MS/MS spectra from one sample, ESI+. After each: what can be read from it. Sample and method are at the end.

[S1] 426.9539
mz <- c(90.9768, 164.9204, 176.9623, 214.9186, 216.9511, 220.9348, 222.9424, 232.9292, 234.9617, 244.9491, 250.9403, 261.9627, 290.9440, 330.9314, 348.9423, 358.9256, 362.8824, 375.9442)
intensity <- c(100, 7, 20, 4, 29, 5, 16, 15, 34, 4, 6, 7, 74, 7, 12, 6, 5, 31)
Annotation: Reads as inorganic or metal-containing ion. (p = 0.80). Observed at 0.6 min.

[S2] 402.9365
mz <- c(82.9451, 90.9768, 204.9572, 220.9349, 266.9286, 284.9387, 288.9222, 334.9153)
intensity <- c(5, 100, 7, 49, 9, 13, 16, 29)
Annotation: Reads as inorganic or metal-containing ion. (p = 0.80). Observed at 0.6 min.

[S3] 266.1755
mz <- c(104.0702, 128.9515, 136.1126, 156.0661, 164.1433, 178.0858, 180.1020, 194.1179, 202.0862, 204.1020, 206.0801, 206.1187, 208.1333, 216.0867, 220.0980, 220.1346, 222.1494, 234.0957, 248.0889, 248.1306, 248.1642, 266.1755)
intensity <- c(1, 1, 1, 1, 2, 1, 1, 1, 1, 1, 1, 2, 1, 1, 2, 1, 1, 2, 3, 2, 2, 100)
assignment <- c("C4H10NO2+ (loss of C11H14O)", NA, "C9H14N+ (loss of C6H10O3)", "C7H10NO3+ (loss of C8H14)", "C11H18N+ (loss of C4H6O3)", "C10H12NO2+ (loss of C5H12O)", "C10H14NO2+ (loss of C5H10O)", "C11H16NO2+ (loss of C4H8O)", NA, "C12H14NO2+ (loss of C3H10O)", NA, "C12H16NO2+ (loss of C3H8O)", "C12H18NO2+ (loss of C3H6O)", NA, NA, NA, "C13H20NO2+ (loss of C2H4O)", NA, NA, NA, "C15H22NO2+ (loss of H2O)", "precursor")
Annotation: Ion formula probably C15H24NO3+. (p = 0.77). Observed at 0.8 min.

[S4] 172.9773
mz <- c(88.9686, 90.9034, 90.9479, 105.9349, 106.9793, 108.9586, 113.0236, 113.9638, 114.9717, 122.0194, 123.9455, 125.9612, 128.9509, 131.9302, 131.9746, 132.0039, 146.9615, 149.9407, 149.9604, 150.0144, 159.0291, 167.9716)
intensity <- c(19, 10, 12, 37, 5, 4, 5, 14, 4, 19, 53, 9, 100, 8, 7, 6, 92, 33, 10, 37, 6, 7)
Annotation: Reads as inorganic or metal-containing ion. (p = 0.80). Observed at 0.9 min.

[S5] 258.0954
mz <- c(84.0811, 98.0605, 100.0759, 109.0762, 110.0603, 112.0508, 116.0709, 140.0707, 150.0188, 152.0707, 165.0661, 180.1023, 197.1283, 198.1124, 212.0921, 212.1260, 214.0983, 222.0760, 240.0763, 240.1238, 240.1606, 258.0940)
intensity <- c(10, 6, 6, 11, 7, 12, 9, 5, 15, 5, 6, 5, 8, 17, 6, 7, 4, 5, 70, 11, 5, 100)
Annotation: Ion formula C9H17NNaO6+; adduct and structure open. Another ion of the same compound would help confirm this. Observed at 0.9 min.

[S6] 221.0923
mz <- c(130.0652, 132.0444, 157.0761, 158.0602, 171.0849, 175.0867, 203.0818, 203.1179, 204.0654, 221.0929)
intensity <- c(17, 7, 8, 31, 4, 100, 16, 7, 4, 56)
assignment <- c("C9H8N+ (loss of C2H5NO3)", "C8H6NO+ (loss of C3H7NO2)", "C10H9N2+ (loss of CH2O2 + H2O)", "C10H8NO+ (loss of CH5NO2)", NA, "C10H11N2O+ (loss of CH2O2)", "C11H11N2O2+ (loss of H2O)", NA, "C11H10NO3+ (loss of NH3)", "precursor")
Annotation: [M+H]+ of C11H12N2O3; best candidate, uncertain: Oxindolylalanine, NC(CC1C(=O)Nc2ccccc21)C(=O)O. Class: Indoles and derivatives. (p = 0.64). Observed at 1.8 min.
Chance of each structure for C11H12N2O3 [M+H]+: Oxindolylalanine, NC(CC1C(=O)Nc2ccccc21)C(=O)O: 64% | O=C(O)C1CC2c3ccccc3NOC2N1: 4% | 2-(3-amino-2-oxo-3,4-dihydro-1H-quinolin-4-yl)acetic acid, NC1C(=O)Nc2ccccc2C1CC(=O)O: 4% | O=C(O)C1CC2(O)c3ccccc3NC2N1: 3% | not listed: 25%

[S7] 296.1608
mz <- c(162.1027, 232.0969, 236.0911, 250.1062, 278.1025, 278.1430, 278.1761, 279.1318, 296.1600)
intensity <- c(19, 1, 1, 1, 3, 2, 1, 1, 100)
assignment <- c("C9H12N3+ (loss of C5H10O4)", "C13H14NO3+ (loss of CH8N2O)", "C12H14NO4+ (loss of C2H8N2)", NA, NA, NA, NA, NA, "precursor")
Annotation: Ion formula probably C14H22N3O4+. Another ion of the same compound would help confirm this. (p = 0.85). Observed at 3.6 min.

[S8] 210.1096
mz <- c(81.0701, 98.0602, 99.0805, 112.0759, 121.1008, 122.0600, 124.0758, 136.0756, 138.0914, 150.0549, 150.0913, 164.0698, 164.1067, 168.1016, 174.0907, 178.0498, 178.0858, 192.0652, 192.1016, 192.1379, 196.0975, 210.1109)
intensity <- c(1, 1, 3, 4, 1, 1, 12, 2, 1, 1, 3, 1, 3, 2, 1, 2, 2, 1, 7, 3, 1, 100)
assignment <- c("C6H9+ (loss of C3H8NNaO3)", "C5H8NO+ (loss of C4H9NaO2)", "C6H11O+ (loss of C3H6NNaO2)", "C6H10NO+ (loss of C3H7NaO2)", "C9H13+ (loss of H4NNaO3)", "C7H8NO+ (loss of C2H9NaO2)", "C7H10NO+ (loss of C2H7NaO2)", "C8H10NO+ (loss of CH7NaO2)", "C8H12NO+ (loss of CH5NaO2)", NA, "C9H12NO+ (loss of H5NaO2)", NA, NA, "C9H14NO2+ (loss of H3NaO)", NA, NA, NA, NA, NA, NA, NA, "precursor")
Annotation: Ion formula probably C9H17NNaO3+. (p = 0.52). Observed at 4.1 min.

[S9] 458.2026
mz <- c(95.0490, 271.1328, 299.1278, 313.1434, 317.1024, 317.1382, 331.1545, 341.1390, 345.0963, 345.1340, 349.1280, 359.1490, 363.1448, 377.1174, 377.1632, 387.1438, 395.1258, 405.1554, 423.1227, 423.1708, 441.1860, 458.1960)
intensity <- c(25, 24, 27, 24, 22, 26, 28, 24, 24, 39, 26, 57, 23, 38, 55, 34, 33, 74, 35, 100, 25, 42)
assignment <- c("C6H7O+", NA, "C18H19O4+ (loss of C3H13NO6)", "C19H21O4+ (loss of C2H11NO6)", NA, "C18H21O5+ (loss of C3H11NO5)", "C19H23O5+ (loss of C2H9NO5)", "C20H21O5+ (loss of CH11NO5)", "C18H17O7+ (loss of C3H15NO3)", "C19H21O6+ (loss of C2H11NO4)", "C18H21O7+ (loss of C3H11NO3)", "C20H23O6+ (loss of CH9NO4)", "C19H23O7+ (loss of C2H9NO3)", NA, NA, "C21H23O7+ (loss of H9NO3)", NA, "C21H25O8+ (loss of 2 H2O + NH3)", NA, NA, NA, NA)
Annotation: Ion formula C21H32NO10+; adduct and structure open. (p = 1.00). Observed at 4.9 min.

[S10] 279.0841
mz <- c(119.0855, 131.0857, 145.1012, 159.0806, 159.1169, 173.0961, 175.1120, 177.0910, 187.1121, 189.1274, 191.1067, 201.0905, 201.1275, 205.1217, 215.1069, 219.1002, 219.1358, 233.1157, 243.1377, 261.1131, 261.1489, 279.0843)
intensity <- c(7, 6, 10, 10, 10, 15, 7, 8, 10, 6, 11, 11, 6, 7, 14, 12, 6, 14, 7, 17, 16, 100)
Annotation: Ion formula probably C12H16NaO6+. Observed at 5.6 min.

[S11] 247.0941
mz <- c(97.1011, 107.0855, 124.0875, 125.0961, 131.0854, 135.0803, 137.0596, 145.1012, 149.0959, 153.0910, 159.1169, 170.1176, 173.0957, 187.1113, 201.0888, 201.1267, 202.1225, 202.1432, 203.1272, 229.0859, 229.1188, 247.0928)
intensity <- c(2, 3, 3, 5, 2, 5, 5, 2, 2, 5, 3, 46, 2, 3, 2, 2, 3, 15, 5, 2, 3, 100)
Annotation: Ion formula probably C12H16NaO4+. Observed at 5.6 min.

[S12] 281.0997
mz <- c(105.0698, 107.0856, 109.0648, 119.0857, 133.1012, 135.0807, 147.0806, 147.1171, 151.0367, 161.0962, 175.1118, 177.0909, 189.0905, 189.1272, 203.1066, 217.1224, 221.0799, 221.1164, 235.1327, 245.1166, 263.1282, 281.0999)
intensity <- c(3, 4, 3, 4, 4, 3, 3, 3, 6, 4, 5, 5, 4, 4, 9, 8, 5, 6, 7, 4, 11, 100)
assignment <- c("C8H9+ (loss of C4H9NaO6)", "C8H11+ (loss of C4H7NaO6)", "C7H9O+ (loss of C5H9NaO5)", "C9H11+ (loss of C3H7NaO6)", "C10H13+ (loss of C2H5NaO6)", "C9H11O+ (loss of C3H7NaO5)", "C10H11O+ (loss of C2H7NaO5)", NA, "C6H8NaO3+ (loss of C6H10O3)", "C11H13O+ (loss of CH5NaO5)", NA, "C11H13O2+ (loss of CH5NaO4)", "C12H13O2+ (loss of H5NaO4)", NA, NA, NA, NA, NA, NA, NA, NA, "precursor")
Annotation: Likely formula C12H18O6 ([M+Na]+, ion C12H18NaO6+). (p = 0.80). Observed at 5.9 min.

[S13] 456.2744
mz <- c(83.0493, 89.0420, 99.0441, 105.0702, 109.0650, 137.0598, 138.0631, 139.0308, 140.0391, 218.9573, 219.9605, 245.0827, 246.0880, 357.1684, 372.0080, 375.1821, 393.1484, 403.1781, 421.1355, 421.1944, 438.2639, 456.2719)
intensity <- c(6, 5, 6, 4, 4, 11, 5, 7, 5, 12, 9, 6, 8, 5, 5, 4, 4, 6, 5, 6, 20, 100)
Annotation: Neutral losses: H2O to 438.2639. By mass alone: 137.0598 C8H9O2+, 109.0650 C7H9O+, 105.0702 C8H9+, 99.0441 C5H7O2+, 83.0493 C5H7O+. Observed at 6.0 min.

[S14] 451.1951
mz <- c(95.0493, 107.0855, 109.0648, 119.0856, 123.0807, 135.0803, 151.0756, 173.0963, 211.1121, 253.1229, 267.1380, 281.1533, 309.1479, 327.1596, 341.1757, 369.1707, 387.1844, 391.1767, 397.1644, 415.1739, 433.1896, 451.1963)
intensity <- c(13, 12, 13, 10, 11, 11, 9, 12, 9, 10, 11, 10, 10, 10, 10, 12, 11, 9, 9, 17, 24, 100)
assignment <- c("C6H7O+", "C8H11+", "C7H9O+", "C9H11+", NA, "C9H11O+", "C9H11O2+", "C12H13O+", "C15H15O+", "C17H17O2+ (loss of C6H14O7)", "C18H19O2+ (loss of C5H12O7)", "C19H21O2+ (loss of C4H10O7)", "C20H21O3+ (loss of C3H10O6)", "C20H23O4+ (loss of C3H8O5)", "C21H25O4+ (loss of C2H6O5)", "C22H25O5+ (loss of CH6O4)", NA, NA, "C23H25O6+ (loss of 3 H2O)", NA, NA, "precursor")
Annotation: Ion formula probably C23H31O9+. Another ion of the same compound would help confirm this. (p = 0.81). Observed at 6.1 min.

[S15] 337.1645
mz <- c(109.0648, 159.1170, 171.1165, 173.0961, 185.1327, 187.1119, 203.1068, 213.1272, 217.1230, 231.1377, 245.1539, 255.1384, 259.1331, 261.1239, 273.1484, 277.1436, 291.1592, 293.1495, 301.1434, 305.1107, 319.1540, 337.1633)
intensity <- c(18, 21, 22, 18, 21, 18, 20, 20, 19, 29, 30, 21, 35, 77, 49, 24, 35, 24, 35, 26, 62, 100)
assignment <- c("C7H9O+", "C12H15+ (loss of C6H10O6)", "C13H15+ (loss of C5H10O6)", "C12H13O+ (loss of C6H12O5)", "C14H17+ (loss of C4H8O6)", "C13H15O+ (loss of C5H10O5)", "C13H15O2+ (loss of C5H10O4)", "C15H17O+ (loss of C3H8O5)", "C14H17O2+ (loss of C4H8O4)", "C15H19O2+ (loss of C3H6O4)", "C16H21O2+ (loss of C2H4O4)", "C17H19O2+ (loss of CH6O4)", "C16H19O3+ (loss of C2H6O3)", NA, "C17H21O3+ (loss of CH2O2 + H2O)", "C16H21O4+ (loss of C2H4O2)", "C17H23O4+ (loss of CH2O2)", NA, "C18H21O4+ (loss of 2 H2O)", NA, "C18H23O5+ (loss of H2O)", "precursor")
Annotation: Likely formula C18H24O6 ([M+H]+, ion C18H25O6+). (p = 0.94). Observed at 6.7 min.

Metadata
Source given for the study: environmental samples
Mass spectrometer: Q Exactive
Study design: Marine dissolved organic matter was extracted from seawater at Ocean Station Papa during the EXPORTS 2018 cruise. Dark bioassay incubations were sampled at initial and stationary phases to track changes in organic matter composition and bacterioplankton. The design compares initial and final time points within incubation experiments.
This injection: extract: PPL solid-phase extraction, methanol eluate; material: seawater dissolved organic matter extract
Dataset: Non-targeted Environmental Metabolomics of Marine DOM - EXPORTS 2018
